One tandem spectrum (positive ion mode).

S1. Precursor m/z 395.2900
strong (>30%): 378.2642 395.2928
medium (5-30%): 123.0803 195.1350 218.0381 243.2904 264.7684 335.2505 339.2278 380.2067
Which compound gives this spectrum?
Best ion formula, uncertain: C23H35N6+. This scan alone may not settle the call. It comes off at 7.4 min.
Peaks:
395.2928 precursor
378.2642 C23H32N5+ (loss of NH3)
339.2278 C19H27N6+ (loss of C4H8)
195.1350 C8H15N6+

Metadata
Organism or sample type: Homo sapiens
Mass spectrometer: LTQ Orbitrap Velos
Study design: Lipidomics of primary human lung fibroblasts infected with recombinant MERS coronavirus (icMERS-CoV) or mock-infected, sampled over a 0 to 48 h time course. The design aims to capture host lipid responses to infection.
Run details: time: 36 h; material: primary lung fibroblasts; treatment: icMERS-CoV infection; method: lipidomics LC-MS/MS, HSST3 column, positive mode
Study: Primary human fibroblasts Lipidome response to an icMERS coronavirus (GNPS)
